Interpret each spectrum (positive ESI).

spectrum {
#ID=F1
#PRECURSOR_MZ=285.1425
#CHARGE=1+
55.0550 0.144 <C4H7+>,
70.0658 0.317 <C4H8N+>,
84.0813 0.468 <C5H10N+>,
86.0970 0.157 <C5H12N+ (loss of C8H9NO5)>,
101.0601 0.261 <C5H9O2+ (loss of C8H12N2O3)>,
110.0716 0.151,
116.0707 0.150 <C5H10NO2+ (loss of C8H11NO3)>,
130.0865 0.109 <C6H12NO2+ (loss of C7H9NO3)>,
185.0918 0.216 <C8H13N2O3+ (loss of C5H8O2)>,
195.1128 0.084 <C10H15N2O2+ (loss of C3H6O3)>,
225.1237 0.093 <C11H17N2O3+ (loss of C2H4O2)>,
240.1343 0.107,
267.1347 0.081 <C13H19N2O4+ (loss of H2O)>,
285.1442 1.000 <C13H21N2O5+ (precursor)>
}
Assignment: Best ion formula, uncertain: C13H21N2O5+. (p = 0.73). RT 0.3 min.

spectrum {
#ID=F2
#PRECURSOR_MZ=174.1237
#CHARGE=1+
56.9655 0.097,
57.0455 0.149 <C2H5N2+ (loss of C5H11NO2)>,
60.0564 0.082,
70.0658 0.190 <C4H8N+ (loss of C3H8N2O2)>,
71.0610 0.196 <C3H7N2+ (loss of C4H9NO2)>,
84.0814 0.154 <C5H10N+ (loss of C2H6N2O2)>,
84.9602 0.103,
87.0446 0.281 <C4H7O2+ (loss of C3H9N3)>,
104.0709 0.150 <C4H10NO2+ (loss of C3H6N2)>,
116.0708 0.117 <C5H10NO2+ (loss of C2H6N2)>,
128.0708 0.137 <C6H10NO2+ (loss of CH6N2)>,
128.1071 0.130,
143.0814 0.069 <C6H11N2O2+ (loss of CH5N)>,
174.1239 1.000 <C7H16N3O2+ (precursor)>
}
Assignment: C7H16N3O2+; most likely C7H15N3O2 as [M+H]+. No structure assigned. (p = 0.90). RT 0.4 min.
Structure candidates for C7H15N3O2 [M+H]+, most likely first: CN=C(NC)NCCCC(=O)O (in silico) (0.21) | other (0.79)

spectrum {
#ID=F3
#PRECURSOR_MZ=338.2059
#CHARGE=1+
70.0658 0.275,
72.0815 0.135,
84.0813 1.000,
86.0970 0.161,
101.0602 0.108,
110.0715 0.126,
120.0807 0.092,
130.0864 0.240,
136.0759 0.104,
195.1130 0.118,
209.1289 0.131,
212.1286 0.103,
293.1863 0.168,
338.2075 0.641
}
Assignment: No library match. Tentative formulas, best first: C17H28N3O4+, score 0.08. Neutral losses: CH3NO to 293.1863. Low-mass fragments fit 136.0759 C8H10NO+, 130.0864 C6H12NO2+, 120.0807 C8H10N+, 110.0715 C5H8N3+, 101.0602 C5H9O2+, 86.0970 C5H12N+, 84.0813 C5H10N+, 72.0815 C4H10N+, 70.0658 C4H8N+. Often a marker: 86.0970 (leucine or isoleucine immonium), 84.0813 (lysine or pipecolate immonium), 70.0658 (proline immonium); isomers are possible. RT 0.5 min.

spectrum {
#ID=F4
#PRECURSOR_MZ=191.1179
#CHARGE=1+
56.0500 0.022 <C3H6N+ (loss of C8H9NO)>,
69.0706 0.019 <C5H9+ (loss of C6H6N2O)>,
70.0658 0.030 <C4H8N+ (loss of C7H7NO)>,
74.0606 0.019 <C3H8NO+ (loss of C8H7N)>,
82.0656 0.018 <C5H8N+ (loss of C6H7NO)>,
84.0813 0.179 <C5H10N+ (loss of C6H5NO)>,
120.0808 0.024 <C8H10N+ (loss of C3H5NO)>,
145.0646 0.019 <C10H9O+ (loss of CH6N2)>,
146.0265 0.023,
146.0602 0.032 <C9H8NO+ (loss of C2H7N)>,
146.0965 0.098 <C10H12N+ (loss of CH3NO)>,
163.0865 0.097 <C9H11N2O+ (loss of C2H4)>,
164.0701 0.020,
191.1177 1.000 <C11H15N2O+ (precursor)>
}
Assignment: Best ion formula, uncertain: C11H15N2O+. (p = 0.75). RT 0.5 min.

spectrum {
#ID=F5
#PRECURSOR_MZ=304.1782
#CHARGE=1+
70.0659 0.121 <C4H8N+>,
72.0817 0.061 <C4H10N+>,
84.0814 0.296 <C5H10N+>,
86.0970 0.167 <C5H12N+>,
98.0605 0.097 <C5H8NO+>,
120.0812 0.066 <C8H10N+ (loss of C7H12N4O2)>,
128.0710 0.054 <C6H10NO2+ (loss of C9H12N4)>,
130.0865 0.106 <C6H12NO2+ (loss of C9H10N4)>,
175.0863 0.053 <C10H11N2O+ (loss of C5H11N3O)>,
217.1330 0.351 <C13H17N2O+ (loss of C2H5N3O)>,
245.1283 1.000 <C14H17N2O2+ (loss of CH5N3)>,
246.1317 0.068,
287.1494 0.198,
304.1764 0.897 <C15H22N5O2+ (precursor)>
}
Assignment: Likely N=C(N)NCCCC1NC(=O)C(Cc2ccccc2)NC1=O or a close isomer (C15H21N5O2, [M+H]+). (p = 0.74). RT 0.7 min.
Structure candidates for C15H21N5O2 [M+H]+, most likely first: N=C(N)NCCCC1NC(=O)C(Cc2ccccc2)NC1=O (0.74) | other (0.26)

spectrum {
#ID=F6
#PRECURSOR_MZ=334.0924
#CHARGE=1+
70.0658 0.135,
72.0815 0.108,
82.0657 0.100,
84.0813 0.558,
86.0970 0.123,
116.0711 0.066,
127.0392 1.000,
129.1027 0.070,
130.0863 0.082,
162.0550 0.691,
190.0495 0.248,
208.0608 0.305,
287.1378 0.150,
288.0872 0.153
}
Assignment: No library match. Tentative formulas, best first: C16H16NO7+, score 0.86; C11H21NNaO7S+, score 0.12. If right, neutral C16H15NO7, [M+H]+. Assuming C16H16NO7+: fragment formulas: 288.0872 C15H14NO5+, 208.0608 C10H10NO4+, 190.0495 C10H8NO3+, 162.0550 C9H8NO2+, 127.0392 C6H7O3+, 116.0711 C5H10NO2+, 84.0813 C5H10N+, 82.0657 C5H8N+, 72.0815 C4H10N+, 70.0658 C4H8N+. Neutral losses: CH2O2 to 288.0872. RT 2.3 min.

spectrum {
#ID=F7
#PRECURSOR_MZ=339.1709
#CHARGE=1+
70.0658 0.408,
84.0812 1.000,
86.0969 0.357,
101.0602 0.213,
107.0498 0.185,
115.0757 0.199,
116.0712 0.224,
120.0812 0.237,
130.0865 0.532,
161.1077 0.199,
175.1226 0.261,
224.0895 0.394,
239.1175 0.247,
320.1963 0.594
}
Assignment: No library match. No formula scored well. Low-mass fragments fit 161.1077 C10H13N2+, 130.0865 C6H12NO2+, 120.0812 C8H10N+, 116.0712 C5H10NO2+, 115.0757 C6H11O2+, 107.0498 C7H7O+, 101.0602 C5H9O2+, 86.0969 C5H12N+, 84.0812 C5H10N+, 70.0658 C4H8N+. Often a marker: 120.0812 (phenylalanine immonium), 86.0969 (leucine or isoleucine immonium), 84.0812 (lysine or pipecolate immonium); isomers are possible. RT 2.9 min.

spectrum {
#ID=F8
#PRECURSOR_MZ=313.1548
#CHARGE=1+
70.0659 0.061 <C4H8N+>,
84.0813 0.092 <C5H10N+>,
107.0496 0.082 <C7H7O+>,
120.0811 1.000 <C8H10N+ (loss of C10H11NO3)>,
121.0848 0.043,
123.0442 0.264 <C7H7O2+ (loss of C11H14N2O)>,
126.0552 0.112 <C6H8NO2+ (loss of C12H13NO)>,
145.0651 0.085 <C10H9O+ (loss of C8H12N2O2)>,
166.0864 0.088 <C9H12NO2+ (loss of C9H9NO)>,
168.0657 0.043 <C8H10NO3+ (loss of C10H11N)>,
173.0600 0.050 <C11H9O2+ (loss of C7H12N2O)>,
243.0656 0.055,
295.0968 0.109,
313.1579 0.077 <C18H21N2O3+ (precursor)>
}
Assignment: Likely Phe-Phe, NC(Cc1ccccc1)C(=O)NC(Cc1ccccc1)C(=O)O or a close isomer (C18H20N2O3, [M+H]+). Likely class: Carboxylic acids and derivatives. (p = 0.85). RT 2.9 min.
Structure candidates for C18H20N2O3 [M+H]+, most likely first: Phe-Phe, NC(Cc1ccccc1)C(=O)NC(Cc1ccccc1)C(=O)O (0.85) | other (0.15)

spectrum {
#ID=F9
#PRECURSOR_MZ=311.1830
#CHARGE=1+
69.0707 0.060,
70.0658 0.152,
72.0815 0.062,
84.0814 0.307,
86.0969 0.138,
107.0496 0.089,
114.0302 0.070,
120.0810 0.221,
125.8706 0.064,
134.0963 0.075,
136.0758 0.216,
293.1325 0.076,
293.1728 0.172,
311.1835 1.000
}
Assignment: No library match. No formula scored well. Neutral losses: H2O to 293.1728. Low-mass fragments fit 136.0758 C8H10NO+, 134.0963 C9H12N+, 120.0810 C8H10N+, 107.0496 C7H7O+, 86.0969 C5H12N+, 84.0814 C5H10N+, 72.0815 C4H10N+, 70.0658 C4H8N+, 69.0707 C5H9+. Often a marker: 136.0758 (tyrosine immonium), 120.0810 (phenylalanine immonium), 86.0969 (leucine or isoleucine immonium); isomers are possible. RT 3.0 min.

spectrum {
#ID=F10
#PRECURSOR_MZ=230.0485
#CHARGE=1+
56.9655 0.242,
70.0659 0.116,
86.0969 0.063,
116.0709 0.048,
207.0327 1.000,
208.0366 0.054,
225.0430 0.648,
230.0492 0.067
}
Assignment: Likely siloxane background ion. (p = 0.95). RT 3.6 min.

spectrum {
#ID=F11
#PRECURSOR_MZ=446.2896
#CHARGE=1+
95.0859 0.482 <C7H11+>,
147.1170 0.282 <C11H15+>,
157.1010 0.358 <C12H13+>,
159.1169 0.372 <C12H15+>,
203.1794 0.279 <C15H23+>,
209.1329 0.407 <C16H17+>,
211.1477 0.306 <C16H19+>,
253.1951 0.340 <C19H25+ (loss of C7H15NO5)>,
307.2412 1.000,
317.2253 0.356,
325.2523 0.825 <C23H33O+ (loss of C3H7NO4)>,
335.2370 0.973 <C24H31O+ (loss of C2H9NO4)>,
353.2481 0.584 <C24H33O2+ (loss of C2H7NO3)>,
428.2806 0.409 <C26H38NO4+ (loss of H2O)>
}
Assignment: Ion formula C26H40NO5+; adduct and structure open. (p = 0.99). RT 4.2 min.
Structure candidates, most likely first: Glyco-delta22-omega-muricholic acid, CC(C=CC(=O)NCC(=O)O)C1CCC2C3C(O)C(O)C4CC(O)CCC4(C)C3CCC12C as [M+H-H2O]+ (0.06) | CC(=CCC(=O)NCC(=O)O)C1CCC2C3C(=O)CC4CC(O)CCC4(C)C3CCC12C as [M+H]+ (in silico) (0.04) | other (0.90)

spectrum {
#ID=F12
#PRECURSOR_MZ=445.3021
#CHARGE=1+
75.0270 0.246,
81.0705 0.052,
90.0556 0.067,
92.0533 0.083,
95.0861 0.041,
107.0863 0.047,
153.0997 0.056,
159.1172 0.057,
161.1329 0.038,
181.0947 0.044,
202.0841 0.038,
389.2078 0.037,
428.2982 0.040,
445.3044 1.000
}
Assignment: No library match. No formula scored well. Low-mass fragments fit 161.1329 C12H17+, 159.1172 C12H15+, 107.0863 C8H11+, 95.0861 C7H11+, 90.0556 C3H8NO2+, 81.0705 C6H9+. RT 4.9 min.

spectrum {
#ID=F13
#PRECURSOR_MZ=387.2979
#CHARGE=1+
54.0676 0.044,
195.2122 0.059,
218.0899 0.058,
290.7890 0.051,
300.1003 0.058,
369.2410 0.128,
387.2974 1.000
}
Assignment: Ion formula C22H40N2NaO2+; adduct and structure open. Another ion of the same compound would help confirm this. RT 5.0 min.

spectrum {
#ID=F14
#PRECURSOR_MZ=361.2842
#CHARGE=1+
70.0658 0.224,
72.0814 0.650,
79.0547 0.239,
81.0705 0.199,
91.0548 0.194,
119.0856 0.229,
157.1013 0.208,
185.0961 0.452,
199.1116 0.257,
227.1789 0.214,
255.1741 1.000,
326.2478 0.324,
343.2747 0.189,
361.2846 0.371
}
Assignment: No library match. Tentative formulas, best first: C22H37N2O2+, score 0.95. If right, neutral C22H36N2O2, [M+H]+. Assuming C22H37N2O2+: fragment formulas: 343.2747 C22H35N2O+, 326.2478 C22H32NO+, 227.1789 C17H23+, 185.0961 C13H13O+, 157.1013 C12H13+, 119.0856 C9H11+, 91.0548 C7H7+, 81.0705 C6H9+, 79.0547 C6H7+, 72.0814 C4H10N+, 70.0658 C4H8N+. Neutral losses: H2O to 343.2747, H2O + NH3 to 326.2478. RT 5.2 min.

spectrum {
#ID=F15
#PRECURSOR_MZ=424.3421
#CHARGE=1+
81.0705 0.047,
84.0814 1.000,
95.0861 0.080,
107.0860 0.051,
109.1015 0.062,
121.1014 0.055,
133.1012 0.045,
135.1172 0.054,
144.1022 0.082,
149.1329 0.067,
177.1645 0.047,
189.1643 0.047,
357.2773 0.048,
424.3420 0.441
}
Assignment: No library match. Tentative formulas, best first: C25H46NO4+, score 0.87. Assuming C25H46NO4+: fragment formulas: 189.1643 C14H21+, 177.1645 C13H21+, 149.1329 C11H17+, 144.1022 C7H14NO2+, 135.1172 C10H15+, 133.1012 C10H13+, 121.1014 C9H13+, 109.1015 C8H13+, 107.0860 C8H11+, 95.0861 C7H11+, 84.0814 C5H10N+, 81.0705 C6H9+. RT 5.8 min.

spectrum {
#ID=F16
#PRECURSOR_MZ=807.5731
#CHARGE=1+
59.8916 0.059,
75.1046 0.064,
204.2413 0.079,
337.0972 0.073,
415.2818 1.000 <C24H40NaO4+>,
416.2893 0.144 <C24H41NaO4+•>,
451.1824 0.103,
672.2985 0.104
}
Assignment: Best ion formula, uncertain: C48H80NaO8+. (p = 0.71). RT 5.8 min.

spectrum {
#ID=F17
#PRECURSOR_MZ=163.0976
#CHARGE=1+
71.9408 0.017,
72.9377 0.037,
113.9639 0.089,
121.0759 0.044 <C7H9N2+ (loss of CH2N2)>,
122.0714 0.163 <C6H8N3+ (loss of C2H3N)>,
122.0968 0.018,
123.0790 0.024 <C6H9N3+•>,
123.0914 0.036 <C7H11N2+ (loss of CN2)>,
131.9741 0.058,
135.0922 0.027,
136.0863 0.042 <C7H10N3+ (loss of HCN)>,
140.0819 0.084,
146.0708 0.024 <C8H8N3+ (loss of NH3)>,
163.0975 1.000 <C8H11N4+ (precursor)>
}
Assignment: Best ion formula, uncertain: C8H11N4+. (p = 0.66). RT 11.8 min.

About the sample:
Species: Rattus norvegicus
Acquired on: Q Exactive
Sample metadata: extract: methanol-water methanol-water (1:1); strain: Sprague Dawley; time: time point 1; treatment: control diet; material: feces; method: C18 reverse phase, positive mode, Q Exactive; latitude and longitude as deposited: 42.06 N, 87.67 W
Dataset: ONR Primary - Stool and Plasma
